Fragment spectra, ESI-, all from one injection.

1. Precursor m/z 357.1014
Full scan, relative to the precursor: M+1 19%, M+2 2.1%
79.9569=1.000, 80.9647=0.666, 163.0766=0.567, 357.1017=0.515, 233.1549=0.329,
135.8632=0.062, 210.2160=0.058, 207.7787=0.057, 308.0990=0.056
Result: [M-H]- of C16H22O7S; best candidate, uncertain: Cc1c(C)c2c(c(C)c1OS(=O)(=O)O)CCC(C)(CCC(=O)O)O2. Elutes at 9.6 min. CE 40.
Peaks:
  357.1017: precursor
  233.1549: C15H21O2- (loss of CO5S)
  163.0766: C10H11O2- (loss of C6H10O5S)
  80.9647: HO3S-
Chance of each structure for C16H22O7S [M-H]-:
  64% Cc1c(C)c2c(c(C)c1OS(=O)(=O)O)CCC(C)(CCC(=O)O)O2
  9% Cc1c(C)c(OS(=O)(=O)O)c(C)c(CCC2(C)CCC(=O)O2)c1O
  27% something else

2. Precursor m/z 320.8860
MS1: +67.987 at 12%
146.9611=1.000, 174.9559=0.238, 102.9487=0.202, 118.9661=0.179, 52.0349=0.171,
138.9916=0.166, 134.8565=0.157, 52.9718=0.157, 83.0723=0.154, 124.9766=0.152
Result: Likely inorganic or metal-containing ion. Elutes at 9.5 min. CE 40.

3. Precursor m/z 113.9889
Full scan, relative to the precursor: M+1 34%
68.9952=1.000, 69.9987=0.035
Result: Likely Trifluoroacetic acid, O=C(O)C(F)(F)F (C2HF3O2, [M-H]-). Likely class: Carboxylic acids and derivatives. The selected precursor is its M+1 isotope peak. Elutes at 9.4 min. CE 40.

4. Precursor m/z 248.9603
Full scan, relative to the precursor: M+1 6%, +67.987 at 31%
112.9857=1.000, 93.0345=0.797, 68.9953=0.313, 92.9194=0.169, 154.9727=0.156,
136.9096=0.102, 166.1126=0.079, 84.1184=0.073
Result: Likely inorganic or metal-containing ion. This scan alone may not settle the call. Elutes at 9.6 min. CE 40.

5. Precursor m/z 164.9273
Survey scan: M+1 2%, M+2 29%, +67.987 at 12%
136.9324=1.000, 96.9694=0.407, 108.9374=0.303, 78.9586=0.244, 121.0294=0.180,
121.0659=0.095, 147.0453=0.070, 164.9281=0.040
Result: Likely inorganic or metal-containing ion. Elutes at 9.3 min. CE 40.

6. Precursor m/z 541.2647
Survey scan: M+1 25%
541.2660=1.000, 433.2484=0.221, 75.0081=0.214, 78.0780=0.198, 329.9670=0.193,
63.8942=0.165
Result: The ion is C27H41O11-. This scan alone may not settle the call. Elutes at 9.3 min. CE 40.

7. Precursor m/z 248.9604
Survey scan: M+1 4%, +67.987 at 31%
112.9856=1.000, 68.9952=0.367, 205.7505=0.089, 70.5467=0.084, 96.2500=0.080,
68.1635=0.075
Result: Likely inorganic or metal-containing ion. Elutes at 9.4 min. CE 40.

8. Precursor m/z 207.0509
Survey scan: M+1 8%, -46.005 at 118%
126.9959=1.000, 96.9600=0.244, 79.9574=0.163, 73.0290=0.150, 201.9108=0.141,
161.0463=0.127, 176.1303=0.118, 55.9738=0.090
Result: Ion formula probably C7H11O7-. Much of the strong signal is not assigned to this ion. Elutes at 9.6 min. CE 40.

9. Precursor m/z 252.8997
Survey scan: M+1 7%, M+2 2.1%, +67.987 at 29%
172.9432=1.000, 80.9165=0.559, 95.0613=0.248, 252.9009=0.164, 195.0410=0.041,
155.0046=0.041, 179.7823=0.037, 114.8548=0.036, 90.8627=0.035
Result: Likely inorganic or metal-containing ion. Elutes at 9.6 min. CE 40.

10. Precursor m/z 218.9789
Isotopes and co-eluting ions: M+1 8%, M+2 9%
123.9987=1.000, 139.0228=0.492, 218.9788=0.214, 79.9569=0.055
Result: Ion formula probably C7H7O4S2-. Elutes at 9.2 min. CE 40.
Peaks:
  218.9788: precursor
  139.0228: C7H7OS- (loss of SO3)
  123.9987: C6H4OS-•

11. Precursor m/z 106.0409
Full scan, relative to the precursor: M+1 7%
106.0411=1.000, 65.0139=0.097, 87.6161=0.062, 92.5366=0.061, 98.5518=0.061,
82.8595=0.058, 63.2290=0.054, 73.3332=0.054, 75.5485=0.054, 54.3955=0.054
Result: The ion is C5H4N3-. This scan alone may not settle the call. Elutes at 9.2 min. CE 40.

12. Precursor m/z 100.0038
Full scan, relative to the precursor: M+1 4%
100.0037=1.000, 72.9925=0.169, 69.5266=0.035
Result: C3H2NO3-; most likely C3H3NO3 as [M-H]-. No structure assigned. This scan alone may not settle the call. Elutes at 9.6 min. CE 40.
Peaks:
  100.0037: precursor
  72.9925: C2HO3- (loss of HCN)
Chance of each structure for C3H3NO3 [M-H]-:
  8% 4-hydroxy-2H-1,2-oxazol-5-one, O=c1o[nH]cc1O
  5% 2-cyano-2-hydroxyacetic acid, N#CC(O)C(=O)O (in silico)
  3% 1,3-oxazole-4,5-diol, Oc1ncoc1O
  84% something else

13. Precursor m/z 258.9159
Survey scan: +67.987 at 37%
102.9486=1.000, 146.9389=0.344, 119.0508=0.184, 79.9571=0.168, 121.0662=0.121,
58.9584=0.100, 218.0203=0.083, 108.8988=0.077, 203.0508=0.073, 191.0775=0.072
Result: Likely inorganic or metal-containing ion. Elutes at 9.5 min. CE 40.

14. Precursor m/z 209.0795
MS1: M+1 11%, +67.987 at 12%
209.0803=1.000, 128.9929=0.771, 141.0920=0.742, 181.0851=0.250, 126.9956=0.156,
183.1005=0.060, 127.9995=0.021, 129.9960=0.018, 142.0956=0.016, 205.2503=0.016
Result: The ion is C9H14NaO4-. Likely class: Fatty Acyls. This ion alone may not settle the call. Elutes at 9.2 min. CE 40.
Peaks:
  209.0803: precursor
  181.0851: C8H14NaO3- (loss of CO)
  141.0920: C8H13O2- (loss of CHNaO2)

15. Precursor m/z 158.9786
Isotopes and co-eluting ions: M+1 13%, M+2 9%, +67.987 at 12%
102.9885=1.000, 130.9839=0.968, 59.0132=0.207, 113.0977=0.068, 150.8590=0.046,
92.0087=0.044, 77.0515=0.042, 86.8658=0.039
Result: Likely magnesium adduct ion: MgC3H3O6-. This scan alone may not settle the call. Elutes at 9.6 min. CE 40.

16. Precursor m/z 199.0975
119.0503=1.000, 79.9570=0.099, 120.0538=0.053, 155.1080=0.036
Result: C10H15O4-; most likely C10H16O4 as [M-H]-. No structure assigned. The spectrum may be mixed. Elutes at 9.6 min. CE 40.
Peaks:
  119.0503: C8H7O- (loss of C2H8O3)

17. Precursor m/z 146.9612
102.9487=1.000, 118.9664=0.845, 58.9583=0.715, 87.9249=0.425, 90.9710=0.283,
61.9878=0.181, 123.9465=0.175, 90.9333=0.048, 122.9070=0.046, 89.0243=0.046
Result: Likely inorganic or metal-containing ion. The spectrum may be mixed. Elutes at 9.4 min. CE 40.

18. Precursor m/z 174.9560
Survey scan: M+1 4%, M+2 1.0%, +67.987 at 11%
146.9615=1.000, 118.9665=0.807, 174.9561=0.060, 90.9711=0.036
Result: Likely calcium adduct ion: CaC3H3O6-. Elutes at 9.5 min. CE 40.

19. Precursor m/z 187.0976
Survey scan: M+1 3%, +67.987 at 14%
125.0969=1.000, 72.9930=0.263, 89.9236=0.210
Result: C9H15O4-; most likely C9H16O4 as [M-H]-. No structure assigned. Elutes at 9.6 min. CE 40.
Peaks:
  125.0969: C8H13O- (loss of CH2O3)
  72.9930: C2HO3- (loss of C7H14O)
Chance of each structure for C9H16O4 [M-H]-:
  41% Azelaic acid, O=C(O)CCCCCCCC(=O)O
  59% something else

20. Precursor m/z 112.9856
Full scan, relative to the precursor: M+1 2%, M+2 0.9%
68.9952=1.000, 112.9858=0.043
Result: Likely Trifluoroacetic acid, O=C(O)C(F)(F)F (C2HF3O2, [M-H]-). Likely class: Carboxylic acids and derivatives. This scan alone may not settle the call. Elutes at 9.3 min. CE 40.
Peaks:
  112.9858: precursor
  68.9952: CF3- (loss of CO2)
Chance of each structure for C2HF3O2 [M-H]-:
  77% Trifluoroacetic acid, O=C(O)C(F)(F)F
  23% something else

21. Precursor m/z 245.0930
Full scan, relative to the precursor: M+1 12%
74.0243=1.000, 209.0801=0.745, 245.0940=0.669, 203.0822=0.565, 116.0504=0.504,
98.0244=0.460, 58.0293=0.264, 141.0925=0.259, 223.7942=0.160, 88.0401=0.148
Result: Likely N-Acetyltryptophan, CC(=O)NC(Cc1c[nH]c2ccccc12)C(=O)O (C13H14N2O3, [M-H]-). Likely class: Carboxylic acids and derivatives. Elutes at 9.2 min. CE 40.
Peaks:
  245.0940: precursor
  203.0822: C11H11N2O2- (loss of C2H2O)
  116.0504: C8H6N- (*c1c[nH]c2ccccc12)
  98.0244: C4H4NO2- (loss of C9H9NO)
  88.0401: C3H6NO2- (loss of C10H7NO)
  74.0243: C2H4NO2- glycinate
  58.0293: C2H4NO- (loss of C11H9NO2)
Chance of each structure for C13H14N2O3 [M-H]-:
  71% N-Acetyltryptophan, CC(=O)NC(Cc1c[nH]c2ccccc12)C(=O)O
  29% something else

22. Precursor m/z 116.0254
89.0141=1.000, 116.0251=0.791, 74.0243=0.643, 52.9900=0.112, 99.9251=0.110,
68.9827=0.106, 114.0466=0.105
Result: Ion formula probably C6H2N3-. This scan alone may not settle the call. Elutes at 9.6 min. CE 40.

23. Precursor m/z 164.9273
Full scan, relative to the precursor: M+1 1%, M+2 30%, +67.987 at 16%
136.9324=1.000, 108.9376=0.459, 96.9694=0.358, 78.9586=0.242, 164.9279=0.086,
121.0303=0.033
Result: Likely inorganic or metal-containing ion. Elutes at 9.7 min. CE 40.

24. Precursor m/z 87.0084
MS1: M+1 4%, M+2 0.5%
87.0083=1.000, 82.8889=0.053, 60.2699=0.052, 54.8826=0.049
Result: The ion is C3H3O3-. Possibly formed in the source. Elutes at 9.5 min. CE 40.

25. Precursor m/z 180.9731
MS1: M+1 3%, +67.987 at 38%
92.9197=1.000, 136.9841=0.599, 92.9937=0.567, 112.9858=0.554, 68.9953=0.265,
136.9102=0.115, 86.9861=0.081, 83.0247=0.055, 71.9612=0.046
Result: The ion is C3HF3NaO4-. Likely class: Carboxylic acids and derivatives. This ion alone may not settle the call. Elutes at 9.5 min. CE 40.
Peaks:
  136.9841: C2HF3NaO2- (loss of CO2)
  112.9858: C2F3O2- (loss of CHNaO2)
  86.9861: CHFNaO2- (loss of C2F2O2)
  68.9953: CF3- (loss of C2HNaO4)

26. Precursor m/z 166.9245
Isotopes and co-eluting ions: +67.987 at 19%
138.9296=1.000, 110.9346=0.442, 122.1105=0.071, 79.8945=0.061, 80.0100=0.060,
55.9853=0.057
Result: Likely inorganic or metal-containing ion. Elutes at 9.4 min. CE 40.

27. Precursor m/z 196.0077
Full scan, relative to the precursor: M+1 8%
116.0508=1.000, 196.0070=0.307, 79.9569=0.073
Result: Ion formula probably C8H6NO3S-. Elutes at 9.4 min. CE 40.
Peaks:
  196.0070: precursor
  116.0508: C8H6N- (loss of SO3)

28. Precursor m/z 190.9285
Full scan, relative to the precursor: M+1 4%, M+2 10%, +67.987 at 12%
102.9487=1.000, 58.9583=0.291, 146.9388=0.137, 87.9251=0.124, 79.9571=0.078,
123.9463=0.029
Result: Likely inorganic or metal-containing ion. Elutes at 9.6 min. CE 40.

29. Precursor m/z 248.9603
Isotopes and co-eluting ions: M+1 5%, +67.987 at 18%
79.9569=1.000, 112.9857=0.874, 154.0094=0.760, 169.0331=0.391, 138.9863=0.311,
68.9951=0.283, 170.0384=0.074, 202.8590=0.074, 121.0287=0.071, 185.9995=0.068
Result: Likely inorganic or metal-containing ion. This scan alone may not settle the call. Elutes at 9.3 min. CE 40.

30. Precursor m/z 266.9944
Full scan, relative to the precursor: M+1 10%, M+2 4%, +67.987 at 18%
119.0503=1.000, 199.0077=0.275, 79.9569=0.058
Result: C9H8NaO6S-; most likely C8H8O4S as [M-H+HCOONa]-. No structure assigned. This ion alone may not settle the call. Elutes at 9.4 min. CE 40.
Peaks:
  199.0077: C8H7O4S- (loss of CHNaO2)
  119.0503: C8H7O- (loss of CHNaO5S)

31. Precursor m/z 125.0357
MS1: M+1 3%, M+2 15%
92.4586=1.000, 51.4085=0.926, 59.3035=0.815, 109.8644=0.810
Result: Ion formula probably C5H5N2O2-. This scan alone may not settle the call. Much of the strong signal is not assigned to this ion. Elutes at 9.5 min. CE 40.

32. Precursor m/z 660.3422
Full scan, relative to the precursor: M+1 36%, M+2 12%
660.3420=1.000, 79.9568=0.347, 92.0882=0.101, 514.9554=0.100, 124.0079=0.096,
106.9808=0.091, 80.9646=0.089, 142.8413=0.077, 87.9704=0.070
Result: C32H54NO11S-; most likely C32H55NO11S as [M-H]-. No structure assigned. Elutes at 9.3 min. CE 40.
Peaks:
  660.3420: precursor
  124.0079: C2H6NO3S-
  106.9808: C2H3O3S-
  80.9646: HO3S-
Chance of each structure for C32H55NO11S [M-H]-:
  13% CC(CCC(=O)NCCS(=O)(=O)O)C1CCC2C3C(O)CC4CC(OC5OC(CO)C(O)C(O)C5O)CCC4(C)C3CCC12C (in silico)
  5% CC(CCC(=O)NCCS(=O)(=O)O)C1CCC2C3CCC4CC(OC5OC(CO)C(O)C(O)C5O)CCC4(C)C3CC(O)C12C (in silico)
  82% something else

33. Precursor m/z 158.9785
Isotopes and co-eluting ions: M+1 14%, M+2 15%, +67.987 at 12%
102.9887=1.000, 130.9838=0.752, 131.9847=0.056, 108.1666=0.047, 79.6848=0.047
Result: Likely magnesium adduct ion: MgC3H3O6-. This scan alone may not settle the call. Elutes at 9.5 min. CE 40.

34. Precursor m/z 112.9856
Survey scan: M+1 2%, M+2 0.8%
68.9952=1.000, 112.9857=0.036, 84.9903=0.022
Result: The ion is C2F3O2-. Likely class: Carboxylic acids and derivatives. Possibly formed in the source. Elutes at 9.5 min. CE 40.
Peaks:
  112.9857: precursor
  68.9952: CF3- (loss of CO2)

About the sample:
Source: Canis lupus familiaris
MS platform: Thermo Q Exactive Orbitrap
Material: serum
This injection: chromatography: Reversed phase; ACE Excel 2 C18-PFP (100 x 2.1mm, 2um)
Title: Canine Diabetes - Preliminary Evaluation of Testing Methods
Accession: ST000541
